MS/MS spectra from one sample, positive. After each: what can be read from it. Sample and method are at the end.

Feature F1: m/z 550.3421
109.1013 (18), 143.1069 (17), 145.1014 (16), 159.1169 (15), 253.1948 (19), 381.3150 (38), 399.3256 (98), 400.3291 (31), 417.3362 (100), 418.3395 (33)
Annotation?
The ion is C27H52NO8S+. Elutes at 4.0 min.

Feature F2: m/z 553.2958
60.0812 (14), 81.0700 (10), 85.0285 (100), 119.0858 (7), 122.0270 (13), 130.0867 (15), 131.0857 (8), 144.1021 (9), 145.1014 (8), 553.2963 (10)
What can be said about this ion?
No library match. Candidate ion formulas, none certain: C28H45N2O7S+, score 0.10. By mass alone: 145.1014 C11H13+, 144.1021 C7H14NO2+, 131.0857 C10H11+, 130.0867 C6H12NO2+, 119.0858 C9H11+, 85.0285 C4H5O2+, 81.0700 C6H9+, 60.0812 C3H10N+. Possible markers: 85.0285 (the acylcarnitine marker). Elutes at 4.0 min.

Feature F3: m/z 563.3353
138.0223 (20, C3H8NO3S+), 156.0326 (100, C3H10NO4S+), 209.1327 (27), 227.1430 (18, C16H19O+), 319.2421 (27), 337.2526 (43), 338.2559 (17), 463.2703 (9), 492.2777 (37, C27H42NO5S+ loss of H9NO3), 493.2813 (12)
Identity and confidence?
[M+NH4]+ of C27H47NO8S, probably CC(CCC(=O)NC(CO)CS(=O)(=O)O)C1CCC2C3C(O)CC4CC(O)CCC4(C)C3CC(O)C12C. Confidence 0.70. Elutes at 3.6 min.
Possible structures for C27H47NO8S [M+NH4]+ (probability): 0.70 CC(CCC(=O)NC(CO)CS(=O)(=O)O)C1CCC2C3C(O)CC4CC(O)CCC4(C)C3CC(O)C12C; 0.30 not listed

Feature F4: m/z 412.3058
81.0700 (5, C6H9+), 107.0856 (5, C8H11+), 159.1168 (6, C12H15+), 161.1326 (5, C12H17+), 213.1638 (5, C16H21+), 323.2368 (13, C23H31O+ loss of H11NO4), 341.2475 (100, C23H33O2+ loss of H9NO3), 342.2508 (27), 359.2579 (31, C23H35O3+ loss of 2 H2O + NH3), 360.2624 (7)
What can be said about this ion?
[M+NH4]+ of C23H38O5; best candidate, uncertain: Norcholic acid, CC(CC(=O)O)C1CCC2C3C(O)CC4CC(O)CCC4(C)C3CC(O)C12C. Confidence 0.53. Elutes at 4.0 min.
Possible structures for C23H38O5 [M+NH4]+ (probability): 0.53 Norcholic acid, CC(CC(=O)O)C1CCC2C3C(O)CC4CC(O)CCC4(C)C3CC(O)C12C; 0.08 CC(CCC(=O)O)C1CCC2C1C(O)CC1C2C(O)CC2CC(O)CCC21C; 0.05 CC(CCC(=O)O)C1CCC2C3C(O)CC4CC(O)CCC4C3CC(O)C12C; 0.04 Noravicholic acid, CC(CC(=O)O)C1C(O)CC2C3C(O)CC4CC(O)CCC4(C)C3CCC21C; 0.04 CC(CCC(=O)O)C1C(O)CC2C1CCC1C2C(O)CC2CC(O)CCC21C; 0.26 not listed

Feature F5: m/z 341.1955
95.0854 (39, C7H11+), 97.0649 (100, C6H9O+), 99.0441 (47, C5H7O2+), 101.0597 (33, C5H9O2+), 109.0649 (40, C7H9O+), 109.1014 (40, C8H13+), 111.0808 (27, C7H11O+), 121.1015 (35, C9H13+), 123.0806 (72, C8H11O+), 137.0966 (43, C9H13O+)
Identity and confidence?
Tentative composition C18H29O6+. Confidence 0.80. Elutes at 3.7 min.

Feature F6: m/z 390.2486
57.0704 (11, C4H9+), 71.0858 (15, C5H11+), 97.0649 (13, C6H9O+), 99.0441 (9, C5H7O2+), 101.0598 (5, C5H9O2+), 113.0597 (6, C6H9O2+), 123.0806 (6, C8H11O+), 149.0235 (100, C8H5O3+), 150.0269 (5), 167.0341 (9, C8H7O4+)
Annotation?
Tentative composition C19H36NO7+. This scan alone may not settle the call. Confidence 0.80. Elutes at 3.8 min.

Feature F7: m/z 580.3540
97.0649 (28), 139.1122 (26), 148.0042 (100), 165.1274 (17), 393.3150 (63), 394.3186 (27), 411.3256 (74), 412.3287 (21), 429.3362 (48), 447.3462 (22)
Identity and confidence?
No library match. Formula: undetermined. By mass alone: 139.1122 C9H15O+, 97.0649 C6H9O+. Elutes at 3.8 min.

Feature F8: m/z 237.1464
83.0857 (33, C6H11+), 95.0856 (33, C7H11+), 107.0858 (34, C8H11+), 109.1012 (27, C8H13+), 121.1015 (49, C9H13+), 123.0806 (58, C8H11O+), 123.1170 (34, C9H15+), 177.1640 (27), 195.1748 (56), 237.1463 (100, precursor)
What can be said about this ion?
Ion C12H22NaO3+, likely [M+Na]+ of C12H22O3; structure open. Another ion of the same compound would help confirm this. Confidence 0.89. Elutes at 4.0 min.

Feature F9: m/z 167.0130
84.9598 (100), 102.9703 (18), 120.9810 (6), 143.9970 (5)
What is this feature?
Reads as inorganic or metal-containing ion. Confidence 0.80. Elutes at 3.9 min.

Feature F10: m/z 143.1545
72.0811 (30, C4H10N+ loss of C4H9N), 84.9598 (39), 85.0761 (9, C4H9N2+ loss of C4H10), 100.1121 (80, C6H14N+ loss of C2H5N), 102.9704 (7), 114.1153 (100), 115.1187 (7), 120.0238 (8), 121.9664 (15), 143.1545 (15, precursor)
Annotation?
Ion C8H19N2+, likely [M+H]+ of C8H18N2; structure open. Confidence 0.74. Elutes at 3.9 min.

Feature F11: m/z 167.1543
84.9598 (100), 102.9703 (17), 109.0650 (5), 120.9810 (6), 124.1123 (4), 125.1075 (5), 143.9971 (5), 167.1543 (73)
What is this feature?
Tentative composition C10H19N2+. This spectrum alone may not be enough to confirm it. Much of the strong signal is not assigned to this ion. Elutes at 4.0 min.

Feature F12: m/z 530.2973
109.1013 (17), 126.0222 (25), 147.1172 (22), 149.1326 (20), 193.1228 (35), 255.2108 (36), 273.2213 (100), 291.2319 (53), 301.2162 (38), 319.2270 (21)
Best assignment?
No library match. Formula: undetermined. By mass alone: 149.1326 C11H17+, 147.1172 C11H15+, 109.1013 C8H13+. Elutes at 3.7 min.

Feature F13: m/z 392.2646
57.0703 (13, C4H9+), 71.0858 (15, C5H11+), 95.0855 (7, C7H11+), 97.0649 (27, C6H9O+), 99.0441 (18, C5H7O2+), 101.0598 (9, C5H9O2+), 113.0598 (12, C6H9O2+), 123.0805 (10, C8H11O+), 149.0235 (100, C8H5O3+), 150.0269 (14)
Annotation?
Ion C19H38NO7+, likely [M+NH4]+ of C19H34O7; structure open. Confidence 0.89. Elutes at 3.8 min.

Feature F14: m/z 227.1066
90.9766 (31), 91.0542 (20, C7H7+), 100.1121 (18), 117.0700 (39, C9H9+), 121.0650 (19, C8H9O+), 129.0701 (8, C10H9+ loss of C5H6O2), 143.0857 (8, C11H11+ loss of C4H4O2), 149.0598 (29, C9H9O2+ loss of C6H6), 167.0854 (9, C13H11+ loss of C2H4O2), 227.1066 (100, precursor)
What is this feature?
Ion C15H15O2+, likely [M+H]+ of C15H14O2; structure open. Confidence 0.72. Elutes at 3.9 min.
Possible structures for C15H14O2 [M+H]+ (probability): 0.47 Pinosylvin methyl ether, COc1cc(O)cc(C=Cc2ccccc2)c1; 0.53 not listed

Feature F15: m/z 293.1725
90.9767 (15), 97.0649 (6, C6H9O+), 123.0806 (14, C8H11O+), 158.9640 (6), 205.1564 (28, C12H22NaO+ loss of C3H4O3), 231.1719 (8, C14H24NaO+ loss of CH2O3), 237.1458 (12, C12H22NaO3+ loss of C3H4O), 247.1674 (6, C14H24NaO2+ loss of CH2O2), 275.1619 (21, C15H24NaO3+ loss of H2O), 293.1723 (100, precursor)
Annotation?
Ion C15H26NaO4+, likely [M+Na]+ of C15H26O4; structure open. Confidence 0.83. Elutes at 3.9 min.

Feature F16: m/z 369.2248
95.0855 (6, C7H11+), 97.0648 (9, C6H9O+), 101.0599 (7, C5H9O2+), 121.1014 (6, C9H13+), 123.0419 (8, C5H8NaO2+), 123.0807 (13, C8H11O+), 179.1043 (7, C9H16NaO2+), 223.0945 (6, C10H16NaO4+), 299.2006 (5), 369.2249 (100, precursor)
Which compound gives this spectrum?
Tentative composition C18H34NaO6+. Confidence 0.86. Elutes at 3.8 min.

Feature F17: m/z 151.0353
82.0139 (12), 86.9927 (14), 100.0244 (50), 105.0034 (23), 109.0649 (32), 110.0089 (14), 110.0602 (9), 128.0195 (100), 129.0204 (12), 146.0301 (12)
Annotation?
Reads as magnesium adduct ion (MgC5H7N2O2+). Confidence 0.79. Elutes at 3.5 min.

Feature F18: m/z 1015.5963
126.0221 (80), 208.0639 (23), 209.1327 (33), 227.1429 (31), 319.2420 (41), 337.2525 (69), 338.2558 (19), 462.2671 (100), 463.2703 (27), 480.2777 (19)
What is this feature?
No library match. Formula: undetermined. Elutes at 3.6 min.

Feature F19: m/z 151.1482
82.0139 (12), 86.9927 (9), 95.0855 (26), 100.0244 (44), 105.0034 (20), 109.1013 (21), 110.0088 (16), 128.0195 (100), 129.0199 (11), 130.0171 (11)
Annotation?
Tentative composition C11H19+. Much of the strong signal is not assigned to this ion. Elutes at 4.0 min.

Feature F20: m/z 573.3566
95.0856 (22, C7H11+), 126.0221 (100, C2H8NO3S+), 159.1168 (32, C12H15+), 161.1326 (22, C12H17+), 253.1951 (31, C19H25+), 267.2105 (20, C20H27+), 269.1898 (24, C19H25O+), 377.2841 (28), 395.2937 (23), 520.3104 (28, C29H46NO5S+ loss of 2 H2O + NH3)
Best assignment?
Ion C29H53N2O7S+, likely [M+NH4]+ of C29H49NO7S; structure open. Confidence 0.87. Elutes at 3.8 min.

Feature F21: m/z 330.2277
67.0545 (40, C5H7+), 81.0700 (83, C6H9+), 95.0855 (84, C7H11+), 97.0648 (30, C6H9O+), 109.1013 (56, C8H13+), 121.1014 (27, C9H13+), 123.1170 (26, C9H15+), 135.1170 (25, C10H15+), 261.2212 (38), 279.2318 (100)
Which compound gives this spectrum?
Tentative composition C17H32NO5+. Confidence 0.81. Elutes at 3.8 min.

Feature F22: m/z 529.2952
109.1014 (26, C8H13+), 126.0222 (100, C2H8NO3S+), 255.2111 (29, C19H27+), 273.2212 (44, C19H29O+), 291.2317 (24, C19H31O2+), 301.2166 (30, C20H29O2+), 333.2216 (24), 351.2318 (55), 369.2420 (43), 476.2466 (23, C26H38NO5S+ loss of 2 H2O + NH3)
Identity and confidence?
Tentative composition C26H45N2O7S+. Confidence 0.53. Elutes at 3.7 min.

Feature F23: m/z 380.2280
67.0546 (25, C5H7+), 72.0810 (75), 97.0648 (60, C6H9O+), 99.0441 (40, C5H7O2+), 101.0598 (29, C5H9O2+), 113.0598 (34, C6H9O2+), 123.0806 (28, C8H11O+), 344.2583 (46), 361.2848 (100), 362.2884 (45)
What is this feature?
The ion is C17H34NO8+. This scan alone may not settle the call. Confidence 0.94. Elutes at 3.9 min.

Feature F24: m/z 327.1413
97.0650 (14, C6H9O+), 111.0807 (15, C7H11O+), 113.0600 (14, C6H9O2+), 121.0625 (100, C6H10NaO+), 123.0418 (59, C5H8NaO2+), 123.0805 (22, C8H11O+), 137.0576 (92, C6H10NaO2+), 164.0811 (26), 197.0789 (60, C8H14NaO4+), 327.1418 (32, precursor)
Annotation?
Ion C14H24NaO7+, likely [M+Na]+ of C14H24O7; structure open. Confidence 0.75. Elutes at 3.8 min.

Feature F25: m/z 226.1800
81.0700 (37, C6H9+), 83.0857 (32, C6H11+), 90.9767 (100), 95.0855 (32, C7H11+), 100.1121 (74, C6H14N+), 107.0856 (34, C8H11+), 121.1014 (29, C9H13+), 149.1327 (29, C11H17+ loss of C2H7NO2), 180.1749 (52, C12H22N+ loss of CH2O2), 226.1800 (68, precursor)
Annotation?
Tentative composition C13H24NO2+. Confidence 0.88. Elutes at 3.8 min.

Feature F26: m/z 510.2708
145.1014 (5, C11H13+), 157.1012 (7, C12H13+), 171.1169 (100, C13H15+), 172.1202 (15), 183.1172 (5, C14H15+), 253.1951 (25, C19H25+), 254.1984 (6), 299.2005 (36, C20H27O2+), 300.2039 (9)
Which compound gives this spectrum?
Tentative composition C26H40NO9+. Confidence 0.58. Elutes at 3.9 min.

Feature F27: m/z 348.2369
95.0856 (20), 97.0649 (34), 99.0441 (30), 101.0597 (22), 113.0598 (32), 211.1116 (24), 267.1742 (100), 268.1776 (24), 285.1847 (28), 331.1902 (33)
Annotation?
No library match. Formula: undetermined. By mass alone: 113.0598 C6H9O2+, 101.0597 C5H9O2+, 99.0441 C5H7O2+, 97.0649 C6H9O+, 95.0856 C7H11+. Elutes at 3.5 min.

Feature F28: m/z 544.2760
125.0963 (5, C8H13O+), 135.1171 (8, C10H15+), 147.1171 (4, C11H15+), 149.1327 (7, C11H17+), 223.1329 (29, C13H19O3+), 229.1950 (6, C17H25+), 235.1328 (10, C14H19O3+), 287.2005 (10, C19H27O2+), 305.2111 (100, C19H29O3+), 306.2144 (23)
Identity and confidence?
Tentative composition C26H42NO11+. Confidence 0.69. Elutes at 3.7 min.

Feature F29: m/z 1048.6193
126.0222 (71, C2H8NO3S+), 208.0641 (22, C7H14NO4S+), 209.1327 (27), 227.1430 (22, C16H19O+), 319.2419 (35), 337.2525 (74), 338.2561 (16), 462.2672 (100), 463.2704 (28), 480.2778 (25)
What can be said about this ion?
[2M+NH4]+ of C26H45NO7S; probably Taurocholic acid, CC(CCC(=O)NCCS(=O)(=O)O)C1CCC2C3C(O)CC4CC(O)CCC4(C)C3CC(O)C12C or a near isomer. Another ion of the same compound would help confirm this. Confidence 0.75. Elutes at 3.7 min.

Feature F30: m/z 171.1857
72.0811 (10, C4H10N+ loss of C6H13N), 86.0965 (6, C5H12N+ loss of C5H11N), 88.9527 (5), 89.0710 (5), 100.1121 (100, C6H14N+ loss of C4H9N), 101.1155 (5), 113.1074 (15, C6H13N2+ loss of C4H10), 128.1438 (6, C8H18N+ loss of C2H5N), 142.1467 (56), 171.1857 (11, precursor)
Identity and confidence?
Ion C10H23N2+, likely [M+H]+ of C10H22N2; structure open. Confidence 0.89. Elutes at 3.9 min.
Possible structures for C10H22N2 [M+H]+ (probability): 0.17 N,N,N',N'-tetraethylethene-1,2-diamine, CCN(C=CN(CC)CC)CC; 0.83 not listed

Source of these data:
Organism: Mus musculus
Mass spectrometer: Q Exactive
Preparation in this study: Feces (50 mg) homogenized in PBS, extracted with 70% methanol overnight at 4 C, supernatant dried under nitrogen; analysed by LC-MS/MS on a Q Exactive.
Material: feces
Treatment: mono-colonized with Streptococcus mitis
Dataset: Mono-Colonized GF Reporter Mice
Keywords: Germ-free, Mouse
